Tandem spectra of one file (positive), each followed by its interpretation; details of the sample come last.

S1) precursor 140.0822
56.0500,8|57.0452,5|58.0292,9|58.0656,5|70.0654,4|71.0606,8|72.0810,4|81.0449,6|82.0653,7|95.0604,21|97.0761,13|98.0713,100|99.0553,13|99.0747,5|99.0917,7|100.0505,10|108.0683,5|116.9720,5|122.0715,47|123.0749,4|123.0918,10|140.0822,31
C6H10N3O+; most likely C6H9N3O as [M+H]+. No structure assigned. Elutes at 7.7 min.
Peak formulas, by exact mass: m/z 56.0500 C3H6N+ (C3H4N2O lost); m/z 57.0452 C2H5N2+ (C4H5NO lost); m/z 58.0292 C2H4NO+ (C4H6N2 lost); m/z 58.0656 C3H8N+ (C3H2N2O lost); m/z 70.0654 C4H8N+ (C2H2N2O lost); m/z 71.0606 C3H7N2+ (C3H3NO lost); m/z 81.0449 C4H5N2+ (C2H5NO lost); m/z 82.0653 C5H8N+ (CH2N2O lost); m/z 95.0604 C5H7N2+ (CH3NO lost); m/z 97.0761 C5H9N2+ (HNCO lost); m/z 98.0713 C4H8N3+ (C2H2O lost); m/z 99.0553 C4H7N2O+ (C2H3N lost); m/z 100.0505 C3H6N3O+ (C3H4 lost); m/z 122.0715 C6H8N3+ (H2O lost); m/z 140.0822 precursor

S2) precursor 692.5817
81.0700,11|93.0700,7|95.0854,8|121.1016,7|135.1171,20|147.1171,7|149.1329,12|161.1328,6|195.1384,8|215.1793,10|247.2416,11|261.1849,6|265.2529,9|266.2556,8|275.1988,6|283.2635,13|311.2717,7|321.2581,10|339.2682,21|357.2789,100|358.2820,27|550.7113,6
C42H78NO6+; most likely C42H74O6 as [M+NH4]+. No structure assigned. Elutes at 8.1 min.
Peak formulas, by exact mass: m/z 81.0700 C6H9+; m/z 93.0700 C7H9+; m/z 95.0854 C7H11+; m/z 121.1016 C9H13+; m/z 135.1171 C10H15+; m/z 147.1171 C11H15+; m/z 149.1329 C11H17+; m/z 161.1328 C12H17+; m/z 195.1384 C12H19O2+; m/z 215.1793 C16H23+; m/z 247.2416 C18H31+; m/z 261.1849 C17H25O2+; m/z 265.2529 C18H33O+; m/z 283.2635 C18H35O2+; m/z 321.2581 C24H33+; m/z 339.2682 C24H35O+; m/z 357.2789 C24H37O2+
Ranked candidates for C42H74O6 [M+NH4]+: CCCCCCC(O)CCCCCCCCCCC(=O)OC1CCC2(C)C(C1)CC(O)C1C2CCC2(C)C(C(C)CCC(=O)O)CCC12 (in silico) (5%); CCCCCCC(O)CCCCCCCCCCC(=O)OC1CCC2(C)C(CCC3C2CC(O)C2(C)C(C(C)CCC(=O)O)CCC32)C1 (in silico) (5%); none of these (90%)

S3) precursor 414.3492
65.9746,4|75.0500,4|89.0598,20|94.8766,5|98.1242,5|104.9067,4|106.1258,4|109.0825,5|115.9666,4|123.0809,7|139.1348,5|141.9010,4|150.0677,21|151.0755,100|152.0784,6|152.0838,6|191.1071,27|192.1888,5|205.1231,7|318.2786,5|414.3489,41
By mass alone: 123.0809 C8H11O+, 89.0598 C4H9O2+. Possible markers: 89.0598 (polyethylene glycol unit). Candidate ion formulas, none certain: C24H49NO2P+ (57% of fragment height). Elutes at 8.0 min.

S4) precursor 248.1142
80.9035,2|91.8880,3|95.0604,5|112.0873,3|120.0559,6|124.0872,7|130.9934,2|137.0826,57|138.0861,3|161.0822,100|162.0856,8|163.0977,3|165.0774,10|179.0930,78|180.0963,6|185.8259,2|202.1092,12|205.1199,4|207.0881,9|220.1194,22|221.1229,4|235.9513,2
Ion formula probably C11H14N5O2+. Elutes at 8.1 min.
Peak formulas, by exact mass: m/z 95.0604 C5H7N2+; m/z 120.0559 C6H6N3+; m/z 124.0872 C6H10N3+; m/z 137.0826 C6H9N4+; m/z 161.0822 C8H9N4+ (C3H5NO2 lost); m/z 165.0774 C7H9N4O+ (C4H5NO lost); m/z 179.0930 C8H11N4O+ (C3H3NO lost); m/z 202.1092 C10H12N5+ (CH2O2 lost); m/z 207.0881 C9H11N4O2+ (C2H3N lost); m/z 220.1194 C10H14N5O+ (CO lost)

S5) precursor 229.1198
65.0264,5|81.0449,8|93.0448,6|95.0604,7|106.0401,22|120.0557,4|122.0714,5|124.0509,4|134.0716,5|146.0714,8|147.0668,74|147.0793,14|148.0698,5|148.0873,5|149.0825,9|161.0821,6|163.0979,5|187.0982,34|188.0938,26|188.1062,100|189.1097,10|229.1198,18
Ion formula probably C11H13N6+. Elutes at 8.0 min.
Peak formulas, by exact mass: m/z 81.0449 C4H5N2+; m/z 93.0448 C5H5N2+; m/z 95.0604 C5H7N2+; m/z 106.0401 C5H4N3+; m/z 120.0557 C6H6N3+; m/z 122.0714 C6H8N3+; m/z 134.0716 C7H8N3+ (C4H5N3 lost); m/z 146.0714 C8H8N3+ (C3H5N3 lost); m/z 147.0668 C7H7N4+ (C4H6N2 lost); m/z 147.0793 C8H9N3+•; m/z 148.0873 C8H10N3+ (C3H3N3 lost); m/z 149.0825 C7H9N4+ (C4H4N2 lost); m/z 161.0821 C8H9N4+ (C3H4N2 lost); m/z 163.0979 C8H11N4+ (C3H2N2 lost); m/z 187.0982 C10H11N4+ (CH2N2 lost); m/z 188.0938 C9H10N5+ (C2H3N lost); m/z 188.1062 C10H12N4+•; m/z 229.1198 precursor

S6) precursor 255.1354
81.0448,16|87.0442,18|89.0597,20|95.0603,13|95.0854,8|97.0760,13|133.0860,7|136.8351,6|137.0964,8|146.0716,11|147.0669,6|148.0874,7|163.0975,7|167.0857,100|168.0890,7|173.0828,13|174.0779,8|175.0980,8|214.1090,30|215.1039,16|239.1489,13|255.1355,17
Ion formula probably C13H15N6+. This ion alone may not settle the call. Some main peaks are unassigned, so the spectrum may be mixed. Elutes at 8.0 min.

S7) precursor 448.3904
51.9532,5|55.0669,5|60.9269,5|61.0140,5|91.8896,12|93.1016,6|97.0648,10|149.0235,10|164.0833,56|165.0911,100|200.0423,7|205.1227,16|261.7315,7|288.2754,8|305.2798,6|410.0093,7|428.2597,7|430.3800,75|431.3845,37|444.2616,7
Neutral losses: H2O to 430.3800. By mass alone: 97.0648 C6H9O+. Candidate ion formulas, none certain: C27H50N3O2+ (44% of fragment height). Elutes at 8.1 min.

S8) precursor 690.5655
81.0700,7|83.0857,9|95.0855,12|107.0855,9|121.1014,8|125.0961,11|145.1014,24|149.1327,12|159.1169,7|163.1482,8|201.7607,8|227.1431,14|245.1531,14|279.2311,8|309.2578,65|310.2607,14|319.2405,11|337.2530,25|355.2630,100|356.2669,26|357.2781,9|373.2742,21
C42H76NO6+; most likely C42H72O6 as [M+NH4]+. No structure assigned. Elutes at 7.8 min.
Peak formulas, by exact mass: m/z 81.0700 C6H9+; m/z 83.0857 C6H11+; m/z 95.0855 C7H11+; m/z 107.0855 C8H11+; m/z 121.1014 C9H13+; m/z 125.0961 C8H13O+; m/z 145.1014 C11H13+; m/z 149.1327 C11H17+; m/z 159.1169 C12H15+; m/z 163.1482 C12H19+; m/z 227.1431 C16H19O+; m/z 245.1531 C16H21O2+; m/z 309.2578 C23H33+; m/z 337.2530 C24H33O+; m/z 355.2630 C24H35O2+; m/z 357.2781 C24H37O2+; m/z 373.2742 C24H37O3+
Ranked candidates for C42H72O6 [M+NH4]+: CCCCCCCCC=CCCCCCCCC(=O)OC1CCC2(C)C(C1)CC(O)C1C2CC(O)C2(C)C(C(C)CCC(=O)O)CCC12 (12%); CCCCCCC(O)CCCCCCCCCCC(=O)OC1CCC2(C)C(CCC3C2CC(=O)C2(C)C(C(C)CCC(=O)O)CCC32)C1 (in silico) (5%); none of these (83%)

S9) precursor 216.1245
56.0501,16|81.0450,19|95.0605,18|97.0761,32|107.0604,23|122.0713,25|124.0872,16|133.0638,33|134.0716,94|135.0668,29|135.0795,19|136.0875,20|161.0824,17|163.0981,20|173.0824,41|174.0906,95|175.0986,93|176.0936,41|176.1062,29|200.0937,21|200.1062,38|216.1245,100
Ion formula C11H14N5+; adduct and structure open. This scan alone may not settle the call. Elutes at 7.7 min.
Peak formulas, by exact mass: m/z 56.0501 C3H6N+; m/z 81.0450 C4H5N2+; m/z 95.0605 C5H7N2+; m/z 97.0761 C5H9N2+; m/z 107.0604 C6H7N2+; m/z 122.0713 C6H8N3+ (C5H6N2 lost); m/z 124.0872 C6H10N3+ (C5H4N2 lost); m/z 133.0638 C7H7N3+•; m/z 134.0716 C7H8N3+ (C4H6N2 lost); m/z 135.0668 C6H7N4+ (C5H7N lost); m/z 135.0795 C7H9N3+•; m/z 136.0875 C7H10N3+ (C4H4N2 lost); m/z 161.0824 C8H9N4+ (C3H5N lost); m/z 163.0981 C8H11N4+ (C3H3N lost); m/z 173.0824 C9H9N4+ (C2H5N lost); m/z 174.0906 C9H10N4+•; m/z 175.0986 C9H11N4+ (C2H3N lost); m/z 176.0936 C8H10N5+ (C3H4 lost); m/z 176.1062 C9H12N4+•; m/z 200.0937 C10H10N5+ (CH4 lost); m/z 200.1062 C11H12N4+•; m/z 216.1245 precursor

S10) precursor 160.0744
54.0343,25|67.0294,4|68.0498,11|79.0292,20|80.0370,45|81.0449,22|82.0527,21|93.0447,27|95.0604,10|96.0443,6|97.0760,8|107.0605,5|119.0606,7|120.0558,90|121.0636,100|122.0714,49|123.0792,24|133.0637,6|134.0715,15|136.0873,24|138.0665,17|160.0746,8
By mass alone: 120.0558 C6H6N3+, 119.0606 C7H7N2+, 97.0760 C5H9N2+, 96.0443 C5H6NO+, 93.0447 C5H5N2+, 68.0498 C4H6N+, 54.0343 C3H4N+. Elutes at 8.0 min.

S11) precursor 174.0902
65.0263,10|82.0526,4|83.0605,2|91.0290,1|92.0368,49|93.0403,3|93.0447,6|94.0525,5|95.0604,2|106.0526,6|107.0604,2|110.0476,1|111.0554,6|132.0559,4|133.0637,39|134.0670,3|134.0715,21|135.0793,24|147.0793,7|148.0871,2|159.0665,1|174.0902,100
Neutral losses: HCN to 147.0793. By mass alone: 134.0715 C7H8N3+, 132.0559 C7H6N3+. Elutes at 7.9 min.

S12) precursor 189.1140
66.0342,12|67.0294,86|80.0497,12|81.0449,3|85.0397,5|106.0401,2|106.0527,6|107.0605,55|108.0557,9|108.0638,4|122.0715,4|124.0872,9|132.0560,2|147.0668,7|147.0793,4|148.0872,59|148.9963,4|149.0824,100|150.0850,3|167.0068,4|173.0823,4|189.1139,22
Ion formula probably C10H13N4+. This scan alone may not settle the call. Elutes at 8.0 min.
Peak formulas, by exact mass: m/z 66.0342 C4H4N+; m/z 67.0294 C3H3N2+; m/z 80.0497 C5H6N+; m/z 107.0605 C6H7N2+ (C4H6N2 lost); m/z 108.0557 C5H6N3+ (C5H7N lost); m/z 124.0872 C6H10N3+ (C4H3N lost); m/z 147.0668 C7H7N4+ (C3H6 lost); m/z 148.0872 C8H10N3+ (C2H3N lost); m/z 149.0824 C7H9N4+ (C3H4 lost); m/z 173.0823 C9H9N4+ (CH4 lost); m/z 189.1139 precursor

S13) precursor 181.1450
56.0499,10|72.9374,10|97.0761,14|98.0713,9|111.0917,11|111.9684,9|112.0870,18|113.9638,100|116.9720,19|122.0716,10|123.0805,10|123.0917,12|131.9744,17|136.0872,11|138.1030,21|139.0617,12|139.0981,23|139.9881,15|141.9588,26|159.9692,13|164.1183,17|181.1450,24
Ion formula C9H17N4+; adduct and structure open. This scan alone may not settle the call. Some main peaks are unassigned, so the spectrum may be mixed. Elutes at 7.8 min.

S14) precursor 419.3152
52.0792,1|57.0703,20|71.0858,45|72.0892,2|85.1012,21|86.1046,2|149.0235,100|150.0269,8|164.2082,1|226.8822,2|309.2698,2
Candidate ion formulas, none certain: C26H43O4+ (71% of fragment height). The first would be C26H42O4 as [M+H]+. Under C26H43O4+: fragments: 149.0235 C8H5O3+, 85.1012 C6H13+, 71.0858 C5H11+, 57.0703 C4H9+. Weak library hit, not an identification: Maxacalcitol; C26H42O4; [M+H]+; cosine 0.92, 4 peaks. Elutes at 7.8 min.

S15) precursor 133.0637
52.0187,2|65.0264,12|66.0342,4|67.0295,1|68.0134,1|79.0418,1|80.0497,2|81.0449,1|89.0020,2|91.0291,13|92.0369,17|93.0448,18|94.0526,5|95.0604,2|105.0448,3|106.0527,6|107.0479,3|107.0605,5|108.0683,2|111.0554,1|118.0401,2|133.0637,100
Neutral losses: HCN to 106.0527. By mass alone: 118.0401 C6H4N3+, 105.0448 C6H5N2+, 93.0448 C5H5N2+, 91.0291 C5H3N2+, 67.0295 C3H3N2+, 66.0342 C4H4N+. Elutes at 8.0 min.

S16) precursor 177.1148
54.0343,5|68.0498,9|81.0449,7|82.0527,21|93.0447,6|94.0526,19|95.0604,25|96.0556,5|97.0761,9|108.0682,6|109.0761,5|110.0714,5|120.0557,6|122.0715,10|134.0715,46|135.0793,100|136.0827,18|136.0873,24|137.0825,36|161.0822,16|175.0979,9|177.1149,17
By mass alone: 161.0822 C8H9N4+, 137.0825 C6H9N4+, 136.0873 C7H10N3+, 134.0715 C7H8N3+, 122.0715 C6H8N3+, 120.0557 C6H6N3+, 110.0714 C5H8N3+, 97.0761 C5H9N2+, 95.0604 C5H7N2+, 93.0447 C5H5N2+, 81.0449 C4H5N2+, 68.0498 C4H6N+, 54.0343 C3H4N+. Elutes at 7.9 min.

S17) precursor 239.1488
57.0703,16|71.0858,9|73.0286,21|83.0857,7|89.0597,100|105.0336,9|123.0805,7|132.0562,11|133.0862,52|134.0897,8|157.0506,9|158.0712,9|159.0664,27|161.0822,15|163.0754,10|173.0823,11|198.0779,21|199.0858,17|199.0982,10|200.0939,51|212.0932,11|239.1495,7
Tentatively pentaethylene glycol, OCCOCCOCCOCCOCCO (C10H22O6, [M+H]+). Elutes at 8.0 min.
Peak formulas, by exact mass: m/z 57.0703 C4H9+; m/z 71.0858 C5H11+; m/z 73.0286 C3H5O2+; m/z 83.0857 C6H11+; m/z 89.0597 C4H9O2+; m/z 105.0336 C7H5O+; m/z 123.0805 C8H11O+; m/z 133.0862 C6H13O3+; m/z 239.1495 precursor
Ranked candidates for C10H22O6 [M+H]+: pentaethylene glycol, OCCOCCOCCOCCOCCO (60%); none of these (40%)

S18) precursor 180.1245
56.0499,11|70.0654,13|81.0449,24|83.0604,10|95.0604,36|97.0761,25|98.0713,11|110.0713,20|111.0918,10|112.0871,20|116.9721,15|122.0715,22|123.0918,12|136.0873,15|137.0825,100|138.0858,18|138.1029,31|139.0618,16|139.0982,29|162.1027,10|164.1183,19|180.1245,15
Ion formula probably C8H14N5+. Elutes at 7.9 min.
Peak formulas, by exact mass: m/z 56.0499 C3H6N+; m/z 70.0654 C4H8N+; m/z 81.0449 C4H5N2+ (C4H9N3 lost); m/z 83.0604 C4H7N2+ (C4H7N3 lost); m/z 95.0604 C5H7N2+ (C3H7N3 lost); m/z 97.0761 C5H9N2+ (C3H5N3 lost); m/z 98.0713 C4H8N3+ (C4H6N2 lost); m/z 110.0713 C5H8N3+ (C3H6N2 lost); m/z 111.0918 C6H11N2+ (C2H3N3 lost); m/z 112.0871 C5H10N3+ (C3H4N2 lost); m/z 122.0715 C6H8N3+ (C2H6N2 lost); m/z 123.0918 C7H11N2+ (CH3N3 lost); m/z 136.0873 C7H10N3+ (CH4N2 lost); m/z 137.0825 C6H9N4+ (C2H5N lost); m/z 138.1029 C7H12N3+ (CH2N2 lost); m/z 139.0982 C6H11N4+ (C2H3N lost); m/z 180.1245 precursor

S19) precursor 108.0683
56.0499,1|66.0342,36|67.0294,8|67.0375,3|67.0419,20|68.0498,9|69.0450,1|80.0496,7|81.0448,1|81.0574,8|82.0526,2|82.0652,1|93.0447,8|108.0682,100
Neutral losses: HCN to 81.0574. By mass alone: 93.0447 C5H5N2+, 80.0496 C5H6N+, 68.0498 C4H6N+, 67.0294 C3H3N2+, 66.0342 C4H4N+. Elutes at 7.8 min.

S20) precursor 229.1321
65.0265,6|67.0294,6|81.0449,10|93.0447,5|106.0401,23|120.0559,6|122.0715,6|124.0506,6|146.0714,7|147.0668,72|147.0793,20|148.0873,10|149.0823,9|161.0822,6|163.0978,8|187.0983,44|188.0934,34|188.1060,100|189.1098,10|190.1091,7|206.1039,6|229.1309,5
By mass alone: 163.0978 C8H11N4+, 161.0822 C8H9N4+, 93.0447 C5H5N2+, 81.0449 C4H5N2+, 67.0294 C3H3N2+. Elutes at 7.8 min.

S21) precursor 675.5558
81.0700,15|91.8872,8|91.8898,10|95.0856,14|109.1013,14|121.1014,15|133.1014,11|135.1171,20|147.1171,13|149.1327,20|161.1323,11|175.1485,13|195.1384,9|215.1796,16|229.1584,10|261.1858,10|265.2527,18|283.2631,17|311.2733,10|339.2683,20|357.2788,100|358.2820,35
C42H75O6+; most likely C42H74O6 as [M+H]+. No structure assigned. Elutes at 8.1 min.
Peak formulas, by exact mass: m/z 81.0700 C6H9+; m/z 95.0856 C7H11+; m/z 109.1013 C8H13+; m/z 121.1014 C9H13+; m/z 133.1014 C10H13+; m/z 135.1171 C10H15+; m/z 147.1171 C11H15+; m/z 149.1327 C11H17+; m/z 161.1323 C12H17+; m/z 175.1485 C13H19+; m/z 195.1384 C12H19O2+; m/z 215.1796 C16H23+; m/z 229.1584 C16H21O+; m/z 261.1858 C17H25O2+; m/z 265.2527 C18H33O+; m/z 283.2631 C18H35O2+; m/z 311.2733 C23H35+; m/z 339.2683 C24H35O+; m/z 357.2788 C24H37O2+
Ranked candidates for C42H74O6 [M+H]+: CCCCCCC(O)CCCCCCCCCCC(=O)OC1CCC2(C)C(CCC3C2CC(O)C2(C)C(C(C)CCC(=O)O)CCC32)C1 (in silico) (8%); CCCCCCC(O)CCCCCCCCCCC(=O)OC1CCC2(C)C(C1)CC(O)C1C2CCC2(C)C(C(C)CCC(=O)O)CCC12 (in silico) (6%); none of these (86%)

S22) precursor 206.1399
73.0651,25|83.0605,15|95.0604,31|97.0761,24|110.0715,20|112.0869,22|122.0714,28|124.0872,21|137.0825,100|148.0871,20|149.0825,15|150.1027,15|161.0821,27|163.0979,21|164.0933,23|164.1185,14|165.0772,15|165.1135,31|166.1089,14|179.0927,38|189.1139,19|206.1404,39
Ion formula probably C10H16N5+. Elutes at 7.9 min.
Peak formulas, by exact mass: m/z 83.0605 C4H7N2+; m/z 95.0604 C5H7N2+; m/z 97.0761 C5H9N2+; m/z 110.0715 C5H8N3+ (C5H8N2 lost); m/z 112.0869 C5H10N3+ (C5H6N2 lost); m/z 122.0714 C6H8N3+ (C4H8N2 lost); m/z 124.0872 C6H10N3+ (C4H6N2 lost); m/z 137.0825 C6H9N4+ (C4H7N lost); m/z 148.0871 C8H10N3+ (C2H6N2 lost); m/z 149.0825 C7H9N4+ (C3H7N lost); m/z 150.1027 C8H12N3+ (C2H4N2 lost); m/z 161.0821 C8H9N4+ (C2H7N lost); m/z 163.0979 C8H11N4+ (C2H5N lost); m/z 164.0933 C7H10N5+ (C3H6 lost); m/z 164.1185 C9H14N3+ (CH2N2 lost); m/z 165.1135 C8H13N4+ (C2H3N lost); m/z 166.1089 C7H12N5+ (C3H4 lost); m/z 189.1139 C10H13N4+ (NH3 lost); m/z 206.1404 precursor

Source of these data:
Species: Homo sapiens
Mass spectrometer: Q Exactive
Study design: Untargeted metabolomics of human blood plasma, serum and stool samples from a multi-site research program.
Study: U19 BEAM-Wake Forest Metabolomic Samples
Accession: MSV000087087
